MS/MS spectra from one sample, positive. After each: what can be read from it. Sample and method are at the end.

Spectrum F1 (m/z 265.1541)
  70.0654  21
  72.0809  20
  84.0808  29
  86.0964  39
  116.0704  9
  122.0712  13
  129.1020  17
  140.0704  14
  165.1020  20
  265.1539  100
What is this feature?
Tentative composition C14H21N2O3+. Estimated probability 0.55. Retention 47 s.
Assigned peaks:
- m/z 70.0654 C4H8N+
- m/z 72.0809 C4H10N+
- m/z 84.0808 C5H10N+
- m/z 86.0964 C5H12N+
- m/z 116.0704 C5H10NO2+
- m/z 140.0704 C7H10NO2+
- m/z 165.1020 C9H13N2O+
- m/z 265.1539 C14H21N2O3+ precursor

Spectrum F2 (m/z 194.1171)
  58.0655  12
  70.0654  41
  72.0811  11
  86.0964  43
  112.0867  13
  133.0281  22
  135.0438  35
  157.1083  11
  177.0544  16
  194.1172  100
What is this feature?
Likely formula C11H15NO2 ([M+H]+, ion C11H16NO2+). Estimated probability 0.75. Retention 47 s.
Assigned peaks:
- m/z 58.0655 C3H8N+
- m/z 70.0654 C4H8N+
- m/z 72.0811 C4H10N+
- m/z 86.0964 C5H12N+
- m/z 135.0438 C8H7O2+
- m/z 194.1172 C11H16NO2+ precursor

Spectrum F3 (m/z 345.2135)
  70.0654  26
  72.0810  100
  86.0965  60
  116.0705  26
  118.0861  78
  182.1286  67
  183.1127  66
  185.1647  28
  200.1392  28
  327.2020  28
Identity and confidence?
Tentatively Gln-Val-Val, CC(C)C(NC(=O)C(NC(=O)C(N)CCC(N)=O)C(C)C)C(=O)O or a related isomer (C15H28N4O5, [M+H]+). Estimated probability 0.51. Retention 47 s.
Assigned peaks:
- m/z 70.0654 C4H8N+
- m/z 72.0810 C4H10N+
- m/z 86.0965 C5H12N+
- m/z 116.0705 C5H10NO2+
- m/z 118.0861 C5H12NO2+
- m/z 182.1286 C9H16N3O+
- m/z 183.1127 C9H15N2O2+
- m/z 185.1647 C10H21N2O+
- m/z 200.1392 C9H18N3O2+
- m/z 327.2020 C15H27N4O4+
Ranked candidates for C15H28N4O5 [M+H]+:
- Gln-Val-Val, CC(C)C(NC(=O)C(NC(=O)C(N)CCC(N)=O)C(C)C)C(=O)O 39%
- none of these 61%

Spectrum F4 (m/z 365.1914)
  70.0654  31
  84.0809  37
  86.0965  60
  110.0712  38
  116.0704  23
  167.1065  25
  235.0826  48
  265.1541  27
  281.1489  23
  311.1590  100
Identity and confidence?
Likely formula C15H28N2O8 ([M+H]+, ion C15H29N2O8+). This scan alone may not settle the call. Estimated probability 0.81. Retention 48 s.
Assigned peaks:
- m/z 70.0654 C4H8N+
- m/z 84.0809 C5H10N+
- m/z 86.0965 C5H12N+
- m/z 116.0704 C5H10NO2+
- m/z 167.1065 C10H15O2+
- m/z 235.0826 C12H13NO4+•
- m/z 265.1541 C14H21N2O3+
- m/z 281.1489 C14H21N2O4+
- m/z 311.1590 C15H23N2O5+

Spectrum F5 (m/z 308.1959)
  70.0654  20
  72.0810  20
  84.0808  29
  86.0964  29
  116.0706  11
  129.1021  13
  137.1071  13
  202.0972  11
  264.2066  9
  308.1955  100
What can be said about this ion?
Composition C16H26N3O3+; not identified further. This scan alone may not settle the call. Estimated probability 0.92. Retention 48 s.
Assigned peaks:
- m/z 70.0654 C4H8N+
- m/z 72.0810 C4H10N+
- m/z 84.0808 C5H10N+
- m/z 86.0964 C5H12N+
- m/z 116.0706 C5H10NO2+
- m/z 137.1071 C8H13N2+
- m/z 264.2066 C15H26N3O+
- m/z 308.1955 C16H26N3O3+ precursor

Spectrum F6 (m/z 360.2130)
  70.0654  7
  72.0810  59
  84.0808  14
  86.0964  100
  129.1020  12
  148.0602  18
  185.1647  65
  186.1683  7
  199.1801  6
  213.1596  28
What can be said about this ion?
Tentatively Leu-Val-Glu, CC(C)CC(N)C(=O)NC(C(=O)NC(CCC(=O)O)C(=O)O)C(C)C or a related isomer (C16H29N3O6, [M+H]+). Likely class: Polypeptides. Estimated probability 0.51. Retention 49 s.
Assigned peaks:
- m/z 70.0654 C4H8N+
- m/z 72.0810 C4H10N+
- m/z 84.0808 C5H10N+
- m/z 86.0964 C5H12N+
- m/z 148.0602 C5H10NO4+
- m/z 185.1647 C10H21N2O+
- m/z 199.1801 C11H23N2O+
- m/z 213.1596 C11H21N2O2+
Ranked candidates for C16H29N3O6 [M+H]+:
- Leu-Val-Glu, CC(C)CC(N)C(=O)NC(C(=O)NC(CCC(=O)O)C(=O)O)C(C)C 8%
- Val-Leu-Glu, CC(C)CC(NC(=O)C(N)C(C)C)C(=O)NC(CCC(=O)O)C(=O)O 6%
- none of these 86%

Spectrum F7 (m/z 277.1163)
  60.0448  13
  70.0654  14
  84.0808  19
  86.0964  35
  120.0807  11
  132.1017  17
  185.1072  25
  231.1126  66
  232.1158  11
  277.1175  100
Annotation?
Tentative composition C14H17N2O4+. Estimated probability 0.65. Retention 49 s.
Assigned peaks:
- m/z 60.0448 C2H6NO+
- m/z 70.0654 C4H8N+
- m/z 84.0808 C5H10N+
- m/z 86.0964 C5H12N+
- m/z 185.1072 C12H13N2+
- m/z 231.1126 C13H15N2O2+
- m/z 277.1175 C14H17N2O4+ precursor

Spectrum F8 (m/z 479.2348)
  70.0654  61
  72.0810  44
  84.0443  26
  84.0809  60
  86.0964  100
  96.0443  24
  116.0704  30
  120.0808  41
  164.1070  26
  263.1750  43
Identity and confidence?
Tentative composition C19H35N4O10+. Another ion of the same compound would help confirm this. Estimated probability 0.67. Retention 50 s.
Assigned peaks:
- m/z 70.0654 C4H8N+
- m/z 72.0810 C4H10N+
- m/z 84.0443 C4H6NO+
- m/z 84.0809 C5H10N+
- m/z 86.0964 C5H12N+
- m/z 96.0443 C5H6NO+
- m/z 116.0704 C5H10NO2+
- m/z 164.1070 C10H14NO+
- m/z 263.1750 C15H23N2O2+

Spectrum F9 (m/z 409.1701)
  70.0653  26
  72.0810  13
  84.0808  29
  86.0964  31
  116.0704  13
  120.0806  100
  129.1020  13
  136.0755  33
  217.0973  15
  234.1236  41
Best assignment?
By mass alone: 116.0704 C5H10NO2+, 86.0964 C5H12N+, 84.0808 C5H10N+, 72.0810 C4H10N+, 70.0653 C4H8N+. Possible markers: 86.0964 (leucine or isoleucine immonium), 84.0808 (lysine or pipecolate immonium), 70.0653 (proline immonium). Formula: undetermined. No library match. Retention 50 s.

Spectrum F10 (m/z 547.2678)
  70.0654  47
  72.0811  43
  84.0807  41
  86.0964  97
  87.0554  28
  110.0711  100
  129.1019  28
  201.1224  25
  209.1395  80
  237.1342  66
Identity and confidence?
By mass alone: 87.0554 C3H7N2O+, 86.0964 C5H12N+, 84.0807 C5H10N+, 72.0811 C4H10N+, 70.0654 C4H8N+. Possible markers: 86.0964 (leucine or isoleucine immonium), 84.0807 (lysine or pipecolate immonium), 70.0654 (proline immonium). Formula: undetermined. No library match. Retention 50 s.

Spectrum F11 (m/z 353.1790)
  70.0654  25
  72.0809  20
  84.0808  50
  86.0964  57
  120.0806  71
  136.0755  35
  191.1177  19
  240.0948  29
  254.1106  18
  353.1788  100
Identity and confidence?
Tentatively Asn-Val-Val, CC(C)C(NC(=O)C(NC(=O)C(N)CC(N)=O)C(C)C)C(=O)O or a related isomer (C14H26N4O5, [M+Na]+). Likely class: Polypeptides. Another ion of the same compound would help confirm this. Estimated probability 0.51. Retention 51 s.
Assigned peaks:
- m/z 70.0654 C4H8N+
- m/z 72.0809 C4H10N+
- m/z 84.0808 C5H10N+
- m/z 86.0964 C5H12N+
- m/z 136.0755 C8H10NO+
- m/z 191.1177 C11H15N2O+
- m/z 240.0948 C8H15N3NaO4+
- m/z 254.1106 C9H17N3NaO4+
- m/z 353.1788 C14H26N4NaO5+ precursor

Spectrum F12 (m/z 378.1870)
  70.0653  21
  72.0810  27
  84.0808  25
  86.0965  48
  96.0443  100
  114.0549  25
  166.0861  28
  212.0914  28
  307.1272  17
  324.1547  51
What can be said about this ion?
Neutral losses: 3 H2O to 324.1547. By mass alone: 114.0549 C5H8NO2+, 86.0965 C5H12N+, 84.0808 C5H10N+, 72.0810 C4H10N+, 70.0653 C4H8N+. Possible markers: 86.0965 (leucine or isoleucine immonium), 84.0808 (lysine or pipecolate immonium), 70.0653 (proline immonium). Candidate ion formulas, none certain: C15H28N3O8+ (score 0.28, explains 96%). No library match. Retention 51 s.

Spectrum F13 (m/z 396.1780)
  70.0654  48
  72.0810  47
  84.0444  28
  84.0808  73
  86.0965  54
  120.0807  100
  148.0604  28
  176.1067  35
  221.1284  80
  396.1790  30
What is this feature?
By mass alone: 86.0965 C5H12N+, 84.0808 C5H10N+, 84.0444 C4H6NO+, 72.0810 C4H10N+, 70.0654 C4H8N+. Possible markers: 86.0965 (leucine or isoleucine immonium), 84.0808 (lysine or pipecolate immonium), 84.0444 (glutamate or glutamine fragment). Candidate ion formulas, none certain: C15H30N3O7S+ (score 0.14, explains 100%); C18H26N3O7+ (score 0.10, explains 100%). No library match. Retention 52 s.

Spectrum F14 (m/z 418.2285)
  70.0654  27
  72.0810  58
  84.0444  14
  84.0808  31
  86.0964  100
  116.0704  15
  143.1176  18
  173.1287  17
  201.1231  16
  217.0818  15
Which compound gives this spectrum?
Likely formula C17H31N5O7 ([M+H]+, ion C17H32N5O7+). Likely class: Polypeptides. This scan alone may not settle the call. Estimated probability 0.86. Retention 52 s.
Assigned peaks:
- m/z 70.0654 C4H8N+
- m/z 72.0810 C4H10N+
- m/z 84.0444 C4H6NO+
- m/z 84.0808 C5H10N+
- m/z 86.0964 C5H12N+
- m/z 116.0704 C5H10NO2+
- m/z 143.1176 C7H15N2O+
- m/z 173.1287 C8H17N2O2+
- m/z 201.1231 C9H17N2O3+
- m/z 217.0818 C8H13N2O5+
Ranked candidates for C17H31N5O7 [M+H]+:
- CC(C)CC(NC(=O)C(N)C(C)O)C(=O)NC(CC(N)=O)C(=O)NC(C)C(=O)O (in silico) 8%
- CCC(C)C(NC(=O)C(N)C(C)O)C(=O)NC(CC(N)=O)C(=O)NC(C)C(=O)O (in silico) 3%
- none of these 89%

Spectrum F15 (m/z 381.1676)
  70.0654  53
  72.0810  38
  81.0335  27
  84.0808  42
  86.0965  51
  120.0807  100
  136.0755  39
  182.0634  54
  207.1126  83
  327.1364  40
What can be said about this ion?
Neutral losses: 3 H2O to 327.1364. By mass alone: 86.0965 C5H12N+, 84.0808 C5H10N+, 72.0810 C4H10N+, 70.0654 C4H8N+. Possible markers: 86.0965 (leucine or isoleucine immonium), 84.0808 (lysine or pipecolate immonium), 70.0654 (proline immonium). Candidate ion formulas, none certain: C15H29N2O7S+ (score 0.45, explains 100%). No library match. Retention 53 s.

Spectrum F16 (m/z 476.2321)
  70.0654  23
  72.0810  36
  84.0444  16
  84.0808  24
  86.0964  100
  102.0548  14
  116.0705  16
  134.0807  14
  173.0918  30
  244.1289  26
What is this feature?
Likely formula C19H33N5O9 ([M+H]+, ion C19H34N5O9+). This scan alone may not settle the call. Estimated probability 0.79. Retention 53 s.
Assigned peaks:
- m/z 70.0654 C4H8N+
- m/z 72.0810 C4H10N+
- m/z 84.0444 C4H6NO+
- m/z 84.0808 C5H10N+
- m/z 86.0964 C5H12N+
- m/z 102.0548 C4H8NO2+
- m/z 116.0705 C5H10NO2+
- m/z 134.0807 C5H12NO3+
- m/z 173.0918 C7H13N2O3+
- m/z 244.1289 C10H18N3O4+

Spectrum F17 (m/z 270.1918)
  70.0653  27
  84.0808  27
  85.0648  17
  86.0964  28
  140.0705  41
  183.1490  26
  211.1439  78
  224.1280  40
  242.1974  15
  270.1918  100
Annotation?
Tentatively cyclo(L-Leu-Arg), CC(C)CC1NC(=O)C(CCCNC(=N)N)NC1=O or a related isomer (C12H23N5O2, [M+H]+). Likely class: Carboxylic acids and derivatives. Estimated probability 0.51. Retention 55 s.
Assigned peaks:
- m/z 70.0653 C4H8N+
- m/z 84.0808 C5H10N+
- m/z 85.0648 C5H9O+
- m/z 86.0964 C5H12N+
- m/z 140.0705 C7H10NO2+
- m/z 183.1490 C10H19N2O+
- m/z 211.1439 C11H19N2O2+
- m/z 242.1974 C11H24N5O+
- m/z 270.1918 C12H24N5O2+ precursor
Ranked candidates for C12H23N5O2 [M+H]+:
- cyclo(L-Leu-Arg), CC(C)CC1NC(=O)C(CCCNC(=N)N)NC1=O 45%
- CCC(C)C1NC(=O)C(CCCNC(=N)N)NC1=O (in silico) 4%
- none of these 51%

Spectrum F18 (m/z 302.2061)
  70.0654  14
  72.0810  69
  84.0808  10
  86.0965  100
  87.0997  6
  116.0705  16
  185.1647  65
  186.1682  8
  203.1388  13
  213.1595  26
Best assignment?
Tentatively Ile-Val-Ala, CCC(C)C(N)C(=O)NC(C(=O)NC(C)C(=O)O)C(C)C or a related isomer (C14H27N3O4, [M+H]+). Estimated probability 0.51. Retention 55 s.
Assigned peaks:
- m/z 70.0654 C4H8N+
- m/z 72.0810 C4H10N+
- m/z 84.0808 C5H10N+
- m/z 86.0965 C5H12N+
- m/z 116.0705 C5H10NO2+
- m/z 185.1647 C10H21N2O+
- m/z 203.1388 C9H19N2O3+
- m/z 213.1595 C11H21N2O2+
Ranked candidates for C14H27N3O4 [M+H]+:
- Ile-Val-Ala, CCC(C)C(N)C(=O)NC(C(=O)NC(C)C(=O)O)C(C)C 24%
- Val-Ile-Ala, CCC(C)C(NC(=O)C(N)C(C)C)C(=O)NC(C)C(=O)O 4%
- Leu-Val-Ala, CC(C)CC(N)C(=O)NC(C(=O)NC(C)C(=O)O)C(C)C 3%
- none of these 69%

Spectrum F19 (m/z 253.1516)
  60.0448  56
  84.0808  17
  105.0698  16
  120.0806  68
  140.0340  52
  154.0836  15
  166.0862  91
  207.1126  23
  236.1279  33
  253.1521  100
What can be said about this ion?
Tentative composition C11H22N2NaO3+. Estimated probability 0.74. Retention 56 s.
Assigned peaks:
- m/z 60.0448 C2H6NO+
- m/z 84.0808 C5H10N+
- m/z 105.0698 C8H9+
- m/z 154.0836 C6H13NNaO2+
- m/z 166.0862 C9H12NO2+
- m/z 253.1521 C11H22N2NaO3+ precursor

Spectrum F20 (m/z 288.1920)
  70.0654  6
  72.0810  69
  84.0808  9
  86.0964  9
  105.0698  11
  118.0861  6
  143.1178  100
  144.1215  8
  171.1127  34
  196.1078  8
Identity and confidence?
Tentatively Ala-Val-Val, CC(N)C(=O)NC(C(=O)NC(C(=O)O)C(C)C)C(C)C or a related isomer (C13H25N3O4, [M+H]+). Estimated probability 0.62. Retention 56 s.
Assigned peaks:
- m/z 70.0654 C4H8N+
- m/z 72.0810 C4H10N+
- m/z 84.0808 C5H10N+
- m/z 86.0964 C5H12N+
- m/z 105.0698 C8H9+
- m/z 118.0861 C5H12NO2+
- m/z 143.1178 C7H15N2O+
- m/z 171.1127 C8H15N2O2+
Ranked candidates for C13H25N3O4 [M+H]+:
- Ala-Val-Val, CC(N)C(=O)NC(C(=O)NC(C(=O)O)C(C)C)C(C)C 62%
- none of these 38%

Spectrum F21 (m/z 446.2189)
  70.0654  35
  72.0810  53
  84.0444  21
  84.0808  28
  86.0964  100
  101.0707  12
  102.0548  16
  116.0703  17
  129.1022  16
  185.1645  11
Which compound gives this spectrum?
By mass alone: 116.0703 C5H10NO2+, 102.0548 C4H8NO2+, 101.0707 C4H9N2O+, 86.0964 C5H12N+, 84.0808 C5H10N+, 84.0444 C4H6NO+, 72.0810 C4H10N+, 70.0654 C4H8N+. Possible markers: 86.0964 (leucine or isoleucine immonium), 84.0808 (lysine or pipecolate immonium), 84.0444 (glutamate or glutamine fragment). Candidate ion formulas, none certain: C25H28N5O3+ (score 0.11, explains 96%). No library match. Retention 57 s.

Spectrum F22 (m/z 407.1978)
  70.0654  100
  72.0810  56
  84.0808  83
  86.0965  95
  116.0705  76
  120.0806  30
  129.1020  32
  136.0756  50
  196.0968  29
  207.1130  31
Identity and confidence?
By mass alone: 116.0705 C5H10NO2+, 86.0965 C5H12N+, 84.0808 C5H10N+, 72.0810 C4H10N+, 70.0654 C4H8N+. Possible markers: 86.0965 (leucine or isoleucine immonium), 84.0808 (lysine or pipecolate immonium), 70.0654 (proline immonium). Formula: undetermined. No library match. Retention 57 s.

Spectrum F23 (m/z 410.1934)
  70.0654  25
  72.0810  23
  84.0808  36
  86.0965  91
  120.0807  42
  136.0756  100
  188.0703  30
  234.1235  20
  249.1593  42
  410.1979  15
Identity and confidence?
Likely formula C19H27N3O7 ([M+H]+, ion C19H28N3O7+). Likely class: Polypeptides. Estimated probability 0.93. Retention 57 s.
Assigned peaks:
- m/z 70.0654 C4H8N+
- m/z 72.0810 C4H10N+
- m/z 84.0808 C5H10N+
- m/z 86.0965 C5H12N+
- m/z 136.0756 C8H10NO+
- m/z 188.0703 C11H10NO2+
- m/z 234.1235 C12H16N3O2+
- m/z 249.1593 C14H21N2O2+
Ranked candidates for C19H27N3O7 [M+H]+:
- Leu-Tyr-Asp, CC(C)CC(N)C(=O)NC(Cc1ccc(O)cc1)C(=O)NC(CC(=O)O)C(=O)O 25%
- Ile-Tyr-Asp, CCC(C)C(N)C(=O)NC(Cc1ccc(O)cc1)C(=O)NC(CC(=O)O)C(=O)O 6%
- none of these 69%

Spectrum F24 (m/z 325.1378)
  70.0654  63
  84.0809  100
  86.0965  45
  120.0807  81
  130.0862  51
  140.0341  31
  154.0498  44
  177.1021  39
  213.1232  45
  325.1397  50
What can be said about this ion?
By mass alone: 140.0341 C6H6NO3+, 86.0965 C5H12N+, 84.0809 C5H10N+, 70.0654 C4H8N+. Possible markers: 86.0965 (leucine or isoleucine immonium), 84.0809 (lysine or pipecolate immonium), 70.0654 (proline immonium). Candidate ion formulas, none certain: C15H21N2O6+ (score 0.12, explains 91%). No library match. Retention 58 s.

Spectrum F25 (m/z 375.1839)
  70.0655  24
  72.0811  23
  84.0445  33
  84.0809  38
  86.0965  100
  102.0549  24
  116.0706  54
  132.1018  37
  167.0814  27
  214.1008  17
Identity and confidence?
Likely formula C15H26N4O7 ([M+H]+, ion C15H27N4O7+). Estimated probability 0.87. Retention 58 s.
Assigned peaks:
- m/z 70.0655 C4H8N+
- m/z 72.0811 C4H10N+
- m/z 84.0445 C4H6NO+
- m/z 84.0809 C5H10N+
- m/z 86.0965 C5H12N+
- m/z 102.0549 C4H8NO2+
- m/z 116.0706 C5H10NO2+
- m/z 132.1018 C6H14NO2+
- m/z 167.0814 C8H11N2O2+

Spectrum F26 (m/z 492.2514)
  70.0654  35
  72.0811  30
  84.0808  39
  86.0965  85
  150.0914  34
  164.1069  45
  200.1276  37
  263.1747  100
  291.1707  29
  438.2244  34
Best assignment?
By mass alone: 86.0965 C5H12N+, 84.0808 C5H10N+, 72.0811 C4H10N+, 70.0654 C4H8N+. Possible markers: 86.0965 (leucine or isoleucine immonium), 84.0808 (lysine or pipecolate immonium), 70.0654 (proline immonium). Formula: undetermined. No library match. Retention 58 s.

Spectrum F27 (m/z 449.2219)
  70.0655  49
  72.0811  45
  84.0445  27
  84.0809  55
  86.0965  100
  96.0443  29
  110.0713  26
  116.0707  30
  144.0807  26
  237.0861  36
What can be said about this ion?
By mass alone: 144.0807 C10H10N+, 116.0707 C5H10NO2+, 86.0965 C5H12N+, 84.0809 C5H10N+, 84.0445 C4H6NO+, 72.0811 C4H10N+, 70.0655 C4H8N+. Possible markers: 86.0965 (leucine or isoleucine immonium), 84.0809 (lysine or pipecolate immonium), 84.0445 (glutamate or glutamine fragment). Formula: undetermined. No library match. Retention 59 s.

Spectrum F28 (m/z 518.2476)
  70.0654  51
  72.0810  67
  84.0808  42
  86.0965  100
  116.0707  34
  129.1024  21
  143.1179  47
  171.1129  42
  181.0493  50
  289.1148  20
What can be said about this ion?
Likely formula C21H35N5O10 ([M+H]+, ion C21H36N5O10+). This scan alone may not settle the call. Estimated probability 0.73. Retention 59 s.
Assigned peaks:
- m/z 70.0654 C4H8N+
- m/z 72.0810 C4H10N+
- m/z 84.0808 C5H10N+
- m/z 86.0965 C5H12N+
- m/z 116.0707 C5H10NO2+
- m/z 143.1179 C7H15N2O+
- m/z 171.1129 C8H15N2O2+
- m/z 181.0493 C9H9O4+
- m/z 289.1148 C10H17N4O6+

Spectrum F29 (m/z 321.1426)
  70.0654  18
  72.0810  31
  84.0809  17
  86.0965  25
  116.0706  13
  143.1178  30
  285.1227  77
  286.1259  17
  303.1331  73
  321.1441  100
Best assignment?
Tentative composition C16H21N2O5+. Estimated probability 0.74. Retention 59 s.
Assigned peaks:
- m/z 70.0654 C4H8N+
- m/z 72.0810 C4H10N+
- m/z 84.0809 C5H10N+
- m/z 86.0965 C5H12N+
- m/z 116.0706 C5H10NO2+
- m/z 143.1178 C7H15N2O+
- m/z 285.1227 C16H17N2O3+
- m/z 303.1331 C16H19N2O4+
- m/z 321.1441 C16H21N2O5+ precursor

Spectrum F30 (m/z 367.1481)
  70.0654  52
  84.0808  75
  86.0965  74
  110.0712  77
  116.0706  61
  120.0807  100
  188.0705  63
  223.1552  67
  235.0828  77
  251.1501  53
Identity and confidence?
Likely formula C17H22N2O7 ([M+H]+, ion C17H23N2O7+). Estimated probability 0.76. Retention 60 s.
Assigned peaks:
- m/z 70.0654 C4H8N+
- m/z 84.0808 C5H10N+
- m/z 86.0965 C5H12N+
- m/z 116.0706 C5H10NO2+
- m/z 188.0705 C11H10NO2+
- m/z 235.0828 C12H13NO4+•

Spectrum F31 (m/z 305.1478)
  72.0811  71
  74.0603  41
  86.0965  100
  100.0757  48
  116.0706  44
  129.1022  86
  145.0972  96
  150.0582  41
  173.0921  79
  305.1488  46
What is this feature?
Tentative composition C16H21N2O4+. This scan alone may not settle the call. Estimated probability 0.83. Retention 60 s.
Assigned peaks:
- m/z 72.0811 C4H10N+
- m/z 74.0603 C3H8NO+
- m/z 86.0965 C5H12N+
- m/z 100.0757 C5H10NO+
- m/z 116.0706 C5H10NO2+
- m/z 145.0972 C6H13N2O2+
- m/z 173.0921 C7H13N2O3+
- m/z 305.1488 C16H21N2O4+ precursor

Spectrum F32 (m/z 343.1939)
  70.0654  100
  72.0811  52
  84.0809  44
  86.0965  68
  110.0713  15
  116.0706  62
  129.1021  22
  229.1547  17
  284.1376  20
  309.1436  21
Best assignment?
By mass alone: 116.0706 C5H10NO2+, 86.0965 C5H12N+, 84.0809 C5H10N+, 72.0811 C4H10N+, 70.0654 C4H8N+. Possible markers: 86.0965 (leucine or isoleucine immonium), 84.0809 (lysine or pipecolate immonium), 70.0654 (proline immonium). Formula: undetermined. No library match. Retention 60 s.

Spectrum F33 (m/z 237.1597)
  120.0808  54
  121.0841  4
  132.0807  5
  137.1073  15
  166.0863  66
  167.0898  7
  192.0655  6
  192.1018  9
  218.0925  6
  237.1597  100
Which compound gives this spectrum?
Tentative composition C13H21N2O2+. Estimated probability 0.65. Retention 60 s.
Assigned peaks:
- m/z 132.0807 C9H10N+
- m/z 137.1073 C8H13N2+
- m/z 166.0863 C9H12NO2+
- m/z 192.1018 C11H14NO2+
- m/z 237.1597 C13H21N2O2+ precursor

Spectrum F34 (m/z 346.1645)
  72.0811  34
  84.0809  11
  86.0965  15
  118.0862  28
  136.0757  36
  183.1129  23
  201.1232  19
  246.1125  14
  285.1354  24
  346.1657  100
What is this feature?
By mass alone: 118.0862 C5H12NO2+, 86.0965 C5H12N+, 84.0809 C5H10N+, 72.0811 C4H10N+. Possible markers: 86.0965 (leucine or isoleucine immonium), 84.0809 (lysine or pipecolate immonium). Formula: undetermined. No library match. Retention 60 s.

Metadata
Organism or sample type: Mus musculus
Mass spectrometer: Q Exactive
Study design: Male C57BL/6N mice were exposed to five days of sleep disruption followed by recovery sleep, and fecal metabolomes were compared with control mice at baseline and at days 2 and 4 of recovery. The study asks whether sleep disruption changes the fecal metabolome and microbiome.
Method: C18 UHPLC, Q Exactive, positive mode
Strain: C57BL/6N
Material: feces
Study: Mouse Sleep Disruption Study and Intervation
Keywords: Sleep Disruption
Accession: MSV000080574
